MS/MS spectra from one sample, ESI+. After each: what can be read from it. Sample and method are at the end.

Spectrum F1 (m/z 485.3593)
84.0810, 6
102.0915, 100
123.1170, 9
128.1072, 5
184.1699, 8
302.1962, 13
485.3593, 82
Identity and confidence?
[M+H]+ of C26H48N2O6, probably CC1(C)CC(OC(=O)CCC(=O)OC2CC(C)(C)N(CCO)C(C)(C)C2)CC(C)(C)N1CCO. Estimated probability 0.72. Eluted at 82 s.
Structure candidates for C26H48N2O6 [M+H]+, most likely first: 0.72 CC1(C)CC(OC(=O)CCC(=O)OC2CC(C)(C)N(CCO)C(C)(C)C2)CC(C)(C)N1CCO | 0.04 CCON1C(C)(C)CC(OC(=O)CCC(=O)OC2CC(C)(C)N(OCC)C(C)(C)C2)CC1(C)C | 0.24 something else
Peak assignments: 84.0810 C5H10N+ tetrahydropyridinium (piperidine type) | 102.0915 C5H12NO+ | 123.1170 C9H15+ | 128.1072 C7H14NO+ | 184.1699 C11H22NO+ (piece *C1CC(C)(C)N(CCO)C(C)(C)C1) | 302.1962 C15H28NO5+ (piece *OC(=O)CCC(=O)OC1CC(C)(C)N(CCO)C(C)(C)C1) | 485.3593 precursor

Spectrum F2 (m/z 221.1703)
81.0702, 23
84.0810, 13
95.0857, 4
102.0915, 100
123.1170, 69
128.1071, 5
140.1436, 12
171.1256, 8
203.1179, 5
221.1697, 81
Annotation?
By mass alone: 102.0915 C5H12NO+. Eluted at 85 s.

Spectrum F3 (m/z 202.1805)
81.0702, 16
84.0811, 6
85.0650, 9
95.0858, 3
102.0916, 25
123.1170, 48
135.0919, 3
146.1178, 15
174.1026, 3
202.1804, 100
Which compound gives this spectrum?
[M+H]+ of C11H23NO2, probably 4-Hydroxy-1-(2-hydroxyethyl)-2,2,6,6-tetramethylpiperidine, CC1(C)CC(O)CC(C)(C)N1CCO. Estimated probability 0.79. Eluted at 89 s.
Structure candidates for C11H23NO2 [M+H]+, most likely first: 0.79 4-Hydroxy-1-(2-hydroxyethyl)-2,2,6,6-tetramethylpiperidine, CC1(C)CC(O)CC(C)(C)N1CCO | 0.05 1-(1-hydroxyethyl)-2,2,6,6-tetramethylpiperidin-4-ol, CC(O)N1C(C)(C)CC(O)CC1(C)C | 0.16 something else
Peak assignments: 81.0702 C6H9+ | 84.0811 C5H10N+ tetrahydropyridinium (piperidine type) | 85.0650 C5H9O+ | 95.0858 C7H11+ | 102.0916 C5H12NO+ | 123.1170 C9H15+ loss of C2H9NO2 | 146.1178 C7H16NO2+ loss of C4H8 | 202.1804 precursor

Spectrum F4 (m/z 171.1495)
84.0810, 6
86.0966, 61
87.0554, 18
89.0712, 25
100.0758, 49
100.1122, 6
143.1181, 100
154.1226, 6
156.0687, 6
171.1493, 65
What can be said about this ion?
Likely formula C9H18N2O ([M+H]+, ion C9H19N2O+). Estimated probability 0.85. Eluted at 103 s.
Peak assignments: 84.0810 C5H10N+ loss of C4H9NO | 86.0966 C5H12N+ loss of C4H7NO | 87.0554 C3H7N2O+ loss of C6H12 | 89.0712 C3H9N2O+ loss of C6H10 | 100.0758 C5H10NO+ loss of C4H9N | 100.1122 C6H14N+ loss of C3H5NO | 143.1181 C7H15N2O+ loss of C2H4 | 154.1226 C9H16NO+ loss of NH3 | 171.1493 precursor

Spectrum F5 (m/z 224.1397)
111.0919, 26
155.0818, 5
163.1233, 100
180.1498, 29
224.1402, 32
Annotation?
Ion formula C11H18N3O2+; adduct and structure open. This scan alone may not settle the call. Estimated probability 0.91. Eluted at 109 s.
Peak assignments: 111.0919 C6H11N2+ | 155.0818 C7H11N2O2+ loss of C4H7N | 163.1233 C10H15N2+ loss of CH3NO2 | 180.1498 C10H18N3+ loss of CO2 | 224.1402 precursor

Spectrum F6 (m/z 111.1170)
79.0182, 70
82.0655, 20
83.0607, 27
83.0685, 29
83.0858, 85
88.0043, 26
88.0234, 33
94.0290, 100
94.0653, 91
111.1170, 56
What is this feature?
Precursor loses C2H4 to 83.0858. By mass alone: 83.0858 C6H11+. Eluted at 111 s.

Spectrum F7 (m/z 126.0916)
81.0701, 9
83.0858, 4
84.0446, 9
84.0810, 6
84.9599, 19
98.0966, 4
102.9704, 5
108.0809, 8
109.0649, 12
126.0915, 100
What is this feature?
Likely formula C7H11NO ([M+H]+, ion C7H12NO+). Estimated probability 0.85. Eluted at 111 s.
Peak assignments: 81.0701 C6H9+ loss of CH3NO | 83.0858 C6H11+ loss of HNCO | 84.0446 C4H6NO+ loss of C3H6 | 84.0810 C5H10N+ loss of C2H2O | 98.0966 C6H12N+ loss of CO | 108.0809 C7H10N+ loss of H2O | 109.0649 C7H9O+ loss of NH3 | 126.0915 precursor

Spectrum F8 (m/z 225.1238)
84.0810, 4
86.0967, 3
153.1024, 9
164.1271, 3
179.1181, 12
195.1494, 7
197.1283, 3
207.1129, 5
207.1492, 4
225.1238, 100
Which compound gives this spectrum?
Ion formula probably C11H17N2O3+. Estimated probability 0.78. Eluted at 112 s.
Peak assignments: 84.0810 C5H10N+ | 86.0967 C5H12N+ | 153.1024 C8H13N2O+ loss of C3H4O2 | 179.1181 C10H15N2O+ loss of CH2O2 | 197.1283 C10H17N2O2+ loss of CO | 207.1129 C11H15N2O2+ loss of H2O | 225.1238 precursor

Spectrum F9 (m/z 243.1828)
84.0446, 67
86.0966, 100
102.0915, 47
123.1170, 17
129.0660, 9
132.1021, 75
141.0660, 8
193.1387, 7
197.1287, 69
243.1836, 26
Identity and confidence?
By mass alone: 141.0660 C6H9N2O2+, 132.1021 C6H14NO2+, 129.0660 C5H9N2O2+, 123.1170 C9H15+, 102.0915 C5H12NO+, 86.0966 C5H12N+, 84.0446 C4H6NO+. Eluted at 112 s.

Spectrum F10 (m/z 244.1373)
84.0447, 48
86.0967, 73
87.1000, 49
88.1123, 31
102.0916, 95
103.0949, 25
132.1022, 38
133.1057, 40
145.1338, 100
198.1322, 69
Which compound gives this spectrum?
Ion formula probably C11H19N2O4+. The selected precursor is its M+1 isotope peak. Estimated probability 0.60. Eluted at 113 s.

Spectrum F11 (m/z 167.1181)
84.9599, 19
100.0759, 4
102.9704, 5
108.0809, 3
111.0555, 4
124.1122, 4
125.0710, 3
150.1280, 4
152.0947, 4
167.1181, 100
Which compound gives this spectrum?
Ion formula probably C9H15N2O+. Estimated probability 0.88. Eluted at 114 s.
Peak assignments: 100.0759 C5H10NO+ loss of C4H5N | 108.0809 C7H10N+ loss of C2H5NO | 111.0555 C5H7N2O+ loss of C4H8 | 124.1122 C8H14N+ loss of HNCO | 125.0710 C6H9N2O+ loss of C3H6 | 152.0947 C8H12N2O+• | 167.1181 precursor

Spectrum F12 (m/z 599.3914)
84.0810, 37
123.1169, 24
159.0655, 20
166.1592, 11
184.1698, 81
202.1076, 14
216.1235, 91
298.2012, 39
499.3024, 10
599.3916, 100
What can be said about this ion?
Ion formula probably C31H55N2O9+. Estimated probability 0.67. Eluted at 115 s.
Peak assignments: 84.0810 C5H10N+ | 123.1169 C9H15+ | 159.0655 C7H11O4+ | 166.1592 C11H20N+ | 184.1698 C11H22NO+ | 202.1076 C9H16NO4+ | 216.1235 C10H18NO4+ | 298.2012 C16H28NO4+ | 499.3024 C25H43N2O8+ | 599.3916 precursor

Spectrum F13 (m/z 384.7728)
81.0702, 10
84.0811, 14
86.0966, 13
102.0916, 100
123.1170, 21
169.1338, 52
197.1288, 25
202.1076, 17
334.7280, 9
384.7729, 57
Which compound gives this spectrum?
By mass alone: 169.1338 C9H17N2O+, 123.1170 C9H15+, 102.0916 C5H12NO+, 86.0966 C5H12N+, 84.0811 C5H10N+, 81.0702 C6H9+. Eluted at 117 s.

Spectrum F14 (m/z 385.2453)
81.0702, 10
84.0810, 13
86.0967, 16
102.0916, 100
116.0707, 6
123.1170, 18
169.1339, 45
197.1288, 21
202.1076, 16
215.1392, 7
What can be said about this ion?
Ion formula probably C18H33N4O5+. This scan alone may not settle the call. Estimated probability 0.71. Eluted at 117 s.
Peak assignments: 81.0702 C6H9+ | 84.0810 C5H10N+ | 86.0967 C5H12N+ | 102.0916 C5H12NO+ | 116.0707 C5H10NO2+ | 123.1170 C9H15+ | 169.1339 C9H17N2O+ | 197.1288 C10H17N2O2+ | 202.1076 C9H16NO4+ | 215.1392 C10H19N2O3+

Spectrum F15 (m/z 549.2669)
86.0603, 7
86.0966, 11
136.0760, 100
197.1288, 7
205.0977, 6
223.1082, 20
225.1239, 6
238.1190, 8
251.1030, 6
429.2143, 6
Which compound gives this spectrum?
Likely formula C25H36N6O8 ([M+H]+, ion C25H37N6O8+). Estimated probability 0.89. Eluted at 122 s.
Peak assignments: 86.0603 C4H8NO+ | 86.0966 C5H12N+ | 136.0760 C8H10NO+ | 197.1288 C10H17N2O2+ | 205.0977 C11H13N2O2+ | 223.1082 C11H15N2O3+ | 225.1239 C11H17N2O3+ | 238.1190 C11H16N3O3+ | 429.2143 C22H29N4O5+

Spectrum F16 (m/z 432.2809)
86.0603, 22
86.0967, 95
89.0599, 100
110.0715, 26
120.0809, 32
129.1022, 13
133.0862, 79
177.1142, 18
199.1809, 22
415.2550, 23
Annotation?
Ion formula probably C18H42NO10+. Estimated probability 0.82. Eluted at 123 s.
Peak assignments: 89.0599 C4H9O2+ | 133.0862 C6H13O3+ | 177.1142 C11H15NO+• | 415.2550 C18H39O10+ loss of NH3

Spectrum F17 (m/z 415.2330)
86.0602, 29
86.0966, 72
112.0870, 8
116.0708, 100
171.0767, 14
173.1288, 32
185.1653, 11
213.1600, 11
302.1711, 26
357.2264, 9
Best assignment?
By mass alone: 173.1288 C8H17N2O2+, 171.0767 C7H11N2O3+, 116.0708 C5H10NO2+, 112.0870 C5H10N3+, 86.0966 C5H12N+, 86.0602 C4H8NO+. Eluted at 123 s.

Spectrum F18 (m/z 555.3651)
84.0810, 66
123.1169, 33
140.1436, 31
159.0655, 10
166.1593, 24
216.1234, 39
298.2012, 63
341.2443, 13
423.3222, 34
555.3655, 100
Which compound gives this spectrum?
Ion formula probably C29H51N2O8+. Estimated probability 0.55. Eluted at 124 s.
Peak assignments: 84.0810 C5H10N+ | 123.1169 C9H15+ | 140.1436 C9H18N+ | 159.0655 C7H11O4+ | 166.1593 C11H20N+ | 216.1234 C10H18NO4+ | 298.2012 C16H28NO4+ | 341.2443 C18H33N2O4+ | 423.3222 C24H43N2O4+ | 555.3655 precursor

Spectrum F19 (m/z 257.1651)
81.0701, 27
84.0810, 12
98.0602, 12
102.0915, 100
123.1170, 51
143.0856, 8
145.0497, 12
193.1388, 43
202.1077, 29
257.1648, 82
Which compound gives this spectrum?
Ion formula probably C16H21N2O+. This ion alone may not settle the call. Estimated probability 0.58. Eluted at 125 s.
Peak assignments: 81.0701 C6H9+ | 84.0810 C5H10N+ | 98.0602 C5H8NO+ | 102.0915 C5H12NO+ | 123.1170 C9H15+ | 143.0856 C11H11+ | 257.1648 precursor

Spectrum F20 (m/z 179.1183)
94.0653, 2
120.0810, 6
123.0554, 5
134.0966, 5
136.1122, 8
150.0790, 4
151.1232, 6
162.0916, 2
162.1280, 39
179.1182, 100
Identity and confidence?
Ion formula C10H15N2O+; adduct and structure open. Eluted at 126 s.

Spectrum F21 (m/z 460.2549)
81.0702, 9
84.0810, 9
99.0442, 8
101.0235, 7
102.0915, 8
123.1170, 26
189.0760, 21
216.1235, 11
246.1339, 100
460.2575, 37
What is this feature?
Likely formula C22H37NO9 ([M+H]+, ion C22H38NO9+). Estimated probability 0.87. Eluted at 127 s.
Structure candidates for C22H37NO9 [M+H]+, most likely first: 0.20 COC(=O)CCC(=O)OC1CC(C)(C)N(CCOC(=O)CCC(=O)OCCO)C(C)(C)C1 (in silico) | 0.80 something else
Peak assignments: 81.0702 C6H9+ | 84.0810 C5H10N+ | 99.0442 C5H7O2+ | 101.0235 C4H5O3+ | 102.0915 C5H12NO+ | 123.1170 C9H15+ | 189.0760 C8H13O5+ | 216.1235 C10H18NO4+ | 246.1339 C11H20NO5+ | 460.2575 precursor

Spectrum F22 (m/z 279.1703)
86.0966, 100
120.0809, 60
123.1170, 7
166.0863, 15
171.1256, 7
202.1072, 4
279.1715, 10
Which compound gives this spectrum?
[M+H]+ of C15H22N2O3; a weak lead is H-Leu-Phe-OH, CC(C)CC(N)C(=O)NC(Cc1ccccc1)C(=O)O or something close to it. Estimated probability 0.51. Eluted at 127 s.
Structure candidates for C15H22N2O3 [M+H]+, most likely first: 0.51 H-Leu-Phe-OH, CC(C)CC(N)C(=O)NC(Cc1ccccc1)C(=O)O | 0.06 H-Ile-Phe, CCC(C)C(N)C(=O)NC(Cc1ccccc1)C(=O)O | 0.43 something else
Peak assignments: 86.0966 C5H12N+ | 120.0809 C8H10N+ | 123.1170 C9H15+ | 166.0863 C9H12NO2+ | 279.1715 precursor

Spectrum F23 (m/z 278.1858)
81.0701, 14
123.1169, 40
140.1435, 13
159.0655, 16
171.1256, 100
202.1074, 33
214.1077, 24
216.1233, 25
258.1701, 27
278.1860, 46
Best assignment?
By mass alone: 140.1435 C9H18N+, 123.1169 C9H15+, 81.0701 C6H9+. Eluted at 128 s.

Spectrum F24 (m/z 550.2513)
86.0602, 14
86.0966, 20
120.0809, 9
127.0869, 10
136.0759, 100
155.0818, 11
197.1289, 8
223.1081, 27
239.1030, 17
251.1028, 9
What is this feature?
Ion formula probably C25H36N5O9+. Estimated probability 0.61. Eluted at 129 s.
Peak assignments: 86.0602 C4H8NO+ | 86.0966 C5H12N+ | 120.0809 C8H10N+ | 127.0869 C6H11N2O+ | 136.0759 C8H10NO+ | 155.0818 C7H11N2O2+ | 197.1289 C10H17N2O2+ | 223.1081 C11H15N2O3+ | 239.1030 C11H15N2O4+ | 251.1028 C12H15N2O4+

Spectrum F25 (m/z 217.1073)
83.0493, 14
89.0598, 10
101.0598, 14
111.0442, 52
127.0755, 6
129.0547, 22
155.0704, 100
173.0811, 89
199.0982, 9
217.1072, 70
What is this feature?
Tentatively Lactone G (AA-DEG), O=C1CCCCC(=O)OCCOCCO1 (C10H16O5, [M+H]+). Estimated probability 0.61. Eluted at 133 s.
Structure candidates for C10H16O5 [M+H]+, most likely first: 0.61 Lactone G (AA-DEG), O=C1CCCCC(=O)OCCOCCO1 | 0.39 something else
Peak assignments: 83.0493 C5H7O+ | 89.0598 C4H9O2+ | 101.0598 C5H9O2+ | 111.0442 C6H7O2+ | 127.0755 C7H11O2+ loss of C3H6O3 | 129.0547 C6H9O3+ loss of C4H8O2 | 155.0704 C8H11O3+ loss of C2H6O2 | 173.0811 C8H13O4+ loss of C2H4O | 217.1072 precursor

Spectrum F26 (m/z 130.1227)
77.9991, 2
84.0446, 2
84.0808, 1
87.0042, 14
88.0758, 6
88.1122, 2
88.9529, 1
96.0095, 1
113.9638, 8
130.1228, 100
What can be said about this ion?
Likely formula C7H15NO ([M+H]+, ion C7H16NO+). Eluted at 135 s.

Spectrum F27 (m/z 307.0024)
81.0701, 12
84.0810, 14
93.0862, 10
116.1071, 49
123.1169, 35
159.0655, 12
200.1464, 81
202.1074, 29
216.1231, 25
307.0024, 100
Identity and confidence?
Ion formula C10H9ClN4NaO2S+; adduct and structure open. This ion alone may not settle the call. Some main peaks are unassigned, so the spectrum may be mixed. Eluted at 136 s.

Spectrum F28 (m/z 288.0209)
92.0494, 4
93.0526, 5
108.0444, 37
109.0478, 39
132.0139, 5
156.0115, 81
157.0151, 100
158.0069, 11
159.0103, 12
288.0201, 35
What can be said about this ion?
[M+H]+ of C10H10ClN3O3S, probably Cc1onc(NS(=O)(=O)c2ccc(N)cc2)c1Cl. Estimated probability 0.73. Eluted at 136 s.
Structure candidates for C10H10ClN3O3S [M+H]+, most likely first: 0.73 Cc1onc(NS(=O)(=O)c2ccc(N)cc2)c1Cl | 0.27 something else
Peak assignments: 92.0494 C6H6N+ (piece *c1ccc(N)cc1) | 108.0444 C6H6NO+ | 156.0115 C6H6NO2S+ (piece *S(=O)(=O)c1ccc(N)cc1) | 159.0103 C6H7O3S+ | 288.0201 precursor

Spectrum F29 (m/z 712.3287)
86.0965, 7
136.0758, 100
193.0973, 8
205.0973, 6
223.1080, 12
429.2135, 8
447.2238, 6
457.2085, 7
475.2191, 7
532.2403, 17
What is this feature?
Likely formula C34H45N7O10 ([M+H]+, ion C34H46N7O10+). Estimated probability 0.88. Eluted at 139 s.
Structure candidates for C34H45N7O10 [M+H]+, most likely first: 0.11 CC(C)CC(NC(=O)C1CCC(=O)N1)C(=O)NC(CO)C(=O)NC(Cc1ccc(O)cc1)C(=O)NCC(=O)NC(Cc1ccc(O)cc1)C(N)=O (in silico) | 0.03 CCC(C)C(NC(=O)C1CCC(=O)N1)C(=O)NC(CO)C(=O)NC(Cc1ccc(O)cc1)C(=O)NCC(=O)NC(Cc1ccc(O)cc1)C(N)=O (in silico) | 0.86 something else
Peak assignments: 86.0965 C5H12N+ | 136.0758 C8H10NO+ | 193.0973 C10H13N2O2+ | 205.0973 C11H13N2O2+ | 223.1080 C11H15N2O3+ | 475.2191 C23H31N4O7+ | 532.2403 C25H34N5O8+

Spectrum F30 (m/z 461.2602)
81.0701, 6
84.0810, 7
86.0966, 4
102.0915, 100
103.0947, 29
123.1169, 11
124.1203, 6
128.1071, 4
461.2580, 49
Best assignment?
Ion formula probably C20H37N4O8+. This spectrum alone may not be enough to confirm it. Estimated probability 0.65. Eluted at 141 s.
Structure candidates for C20H36N4O8 [M+H]+, most likely first: 0.09 CC(C)CC(NC(=O)C(NC(=O)C(CCC(=O)O)NC(=O)C(N)C(C)O)C(C)C)C(=O)O (in silico) | 0.04 CCC(C)C(NC(=O)C(NC(=O)C(CCC(=O)O)NC(=O)C(N)C(C)O)C(C)C)C(=O)O (in silico) | 0.87 something else
Peak assignments: 81.0701 C6H9+ | 84.0810 C5H10N+ | 86.0966 C5H12N+ | 102.0915 C5H12NO+ | 123.1169 C9H15+ | 128.1071 C7H14NO+ | 461.2580 precursor

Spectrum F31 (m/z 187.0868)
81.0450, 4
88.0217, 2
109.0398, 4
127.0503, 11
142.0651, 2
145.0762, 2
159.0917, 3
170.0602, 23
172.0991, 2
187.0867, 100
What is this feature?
Likely formula C11H10N2O ([M+H]+, ion C11H11N2O+). Estimated probability 0.86. Eluted at 142 s.
Peak assignments: 81.0450 C4H5N2+ | 109.0398 C5H5N2O+ loss of C6H6 | 142.0651 C10H8N+ loss of CH3NO | 145.0762 C9H9N2+ loss of C2H2O | 159.0917 C10H11N2+ loss of CO | 170.0602 C11H8NO+ loss of NH3 | 187.0867 precursor

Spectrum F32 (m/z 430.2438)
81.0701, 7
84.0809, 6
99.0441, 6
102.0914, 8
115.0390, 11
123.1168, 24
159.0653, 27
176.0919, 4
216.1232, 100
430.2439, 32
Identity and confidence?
[M+H]+ of C21H35NO8, probably COC(=O)CCC(=O)OCCN1C(C)(C)CC(OC(=O)CCC(=O)OC)CC1(C)C. Estimated probability 0.78. Eluted at 144 s.
Structure candidates for C21H35NO8 [M+H]+, most likely first: 0.78 COC(=O)CCC(=O)OCCN1C(C)(C)CC(OC(=O)CCC(=O)OC)CC1(C)C | 0.22 something else
Peak assignments: 81.0701 C6H9+ | 84.0809 C5H10N+ tetrahydropyridinium (piperidine type) | 99.0441 C5H7O2+ | 102.0914 C5H12NO+ | 115.0390 C5H7O3+ (piece *C(=O)CCC(=O)OC) | 123.1168 C9H15+ | 159.0653 C7H11O4+ (piece *CCOC(=O)CCC(=O)OC) | 176.0919 C7H14NO4+ | 216.1232 C10H18NO4+ | 430.2439 precursor

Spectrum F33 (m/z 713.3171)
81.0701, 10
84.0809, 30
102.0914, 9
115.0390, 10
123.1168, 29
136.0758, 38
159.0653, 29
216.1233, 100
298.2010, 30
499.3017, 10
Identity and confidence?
Likely formula C34H44N6O11 ([M+H]+, ion C34H45N6O11+). Estimated probability 0.90. Eluted at 145 s.
Structure candidates for C34H44N6O11 [M+H]+, most likely first: 0.14 CC(C)CC(NC(=O)C1CCC(=O)N1)C(=O)NC(CO)C(=O)NC(Cc1ccc(O)cc1)C(=O)NCC(=O)NC(Cc1ccc(O)cc1)C(=O)O (in silico) | 0.04 CCC(C)C(NC(=O)C1CCC(=O)N1)C(=O)NC(CO)C(=O)NC(Cc1ccc(O)cc1)C(=O)NCC(=O)NC(Cc1ccc(O)cc1)C(=O)O (in silico) | 0.82 something else
Peak assignments: 81.0701 C6H9+ | 84.0809 C5H10N+ | 102.0914 C5H12NO+ | 115.0390 C5H7O3+ | 123.1168 C9H15+ | 136.0758 C8H10NO+ | 159.0653 C7H11O4+ | 216.1233 C10H18NO4+ | 298.2010 C16H28NO4+

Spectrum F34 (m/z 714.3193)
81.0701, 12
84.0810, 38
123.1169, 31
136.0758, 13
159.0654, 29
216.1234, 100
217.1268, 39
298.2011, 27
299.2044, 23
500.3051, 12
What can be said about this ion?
By mass alone: 136.0758 C8H10NO+, 123.1169 C9H15+, 84.0810 C5H10N+, 81.0701 C6H9+. Eluted at 146 s.

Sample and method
Organism: Homo sapiens
MS platform: Q Exactive
Material: tooth powder
Extract: methanol-water (1:1)
Method: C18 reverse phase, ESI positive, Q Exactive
Clinical group: no disease reported
Project: phase2 1000 teeth
Keywords: Teeth, Stains
MassIVE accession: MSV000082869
